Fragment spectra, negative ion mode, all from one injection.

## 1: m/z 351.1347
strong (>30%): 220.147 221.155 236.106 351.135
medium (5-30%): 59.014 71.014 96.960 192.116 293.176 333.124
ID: Fragments with one fitting formula: 71.014 C3H3O2-, 59.014 C2H3O2-. Formula: undetermined. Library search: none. Collision energy 27.5.

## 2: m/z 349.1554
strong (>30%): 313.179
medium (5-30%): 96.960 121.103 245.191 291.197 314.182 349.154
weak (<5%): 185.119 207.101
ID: Precursor loses HCl to 313.179. Fragments with one fitting formula: 121.103 C9H13-. Formula: undetermined. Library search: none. Collision energy 27.5.

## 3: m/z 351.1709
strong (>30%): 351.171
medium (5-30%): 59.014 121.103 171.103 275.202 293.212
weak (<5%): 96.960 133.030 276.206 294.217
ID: Fragments with one fitting formula: 171.103 C9H15O3-, 121.103 C9H13-, 59.014 C2H3O2-. Formula: undetermined. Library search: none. Collision energy 27.5.

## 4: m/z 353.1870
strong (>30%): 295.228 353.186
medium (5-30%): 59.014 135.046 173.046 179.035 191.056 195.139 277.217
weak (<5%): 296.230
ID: Fragments with one fitting formula: 59.014 C2H3O2-. Formula: undetermined. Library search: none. Collision energy 27.5.

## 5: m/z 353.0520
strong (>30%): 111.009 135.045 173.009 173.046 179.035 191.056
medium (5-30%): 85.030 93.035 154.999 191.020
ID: Tentatively 2-caffeoylisocitric acid, O=C(O)CC(C(=O)O)C(OC(=O)C=Cc1ccc(O)c(O)c1)C(=O)O (C15H14O10, [M-H]-). Likely class: Carboxylic acids and derivatives. (p = 0.60). Collision energy 27.5.
Annotated peaks: 85.030 = C4H5O2-; 93.035 = C6H5O-; 111.009 = C5H3O3-; 135.045 = C8H7O2-; 173.009 = C6H5O6-; 173.046 = C7H9O5-; 179.035 = C9H7O4-; 191.020 = C6H7O7-
Candidates for C15H14O10 [M-H]-, with the chance of each: 2-caffeoylisocitric acid, O=C(O)CC(C(=O)O)C(OC(=O)C=Cc1ccc(O)c(O)c1)C(=O)O: 0.60; O=C(O)CC(CC(=O)O)(OC(=O)C=Cc1ccc(O)c(O)c1)C(=O)O: 0.05; none of these: 0.35

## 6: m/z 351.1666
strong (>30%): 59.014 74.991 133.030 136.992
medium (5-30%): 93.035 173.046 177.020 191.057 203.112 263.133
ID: Fragments with one fitting formula: 173.046 C7H9O5-, 93.035 C6H5O-, 59.014 C2H3O2-. Tentative formulas, best first: C16H31O4S2- (86% of fragment height). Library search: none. Collision energy 27.5.

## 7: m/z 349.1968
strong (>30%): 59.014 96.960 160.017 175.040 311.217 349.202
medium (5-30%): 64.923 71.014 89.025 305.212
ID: Fragments with one fitting formula: 89.025 C3H5O3-, 71.014 C3H3O2-, 59.014 C2H3O2-. Commonly read as 89.025 (lactate), though other structures fit. Formula: undetermined. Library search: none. Collision energy 27.5.

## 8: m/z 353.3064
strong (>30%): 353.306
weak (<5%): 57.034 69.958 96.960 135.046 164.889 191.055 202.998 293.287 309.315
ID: Tentative composition C22H41O3-. Collision energy 27.5.

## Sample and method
Organism listed for the study: Phyllostachys edulis
Acquired on: Q Exactive
Project: Reference metabolome of Phyllostachys edulis, several tissues, redundant spectra removed
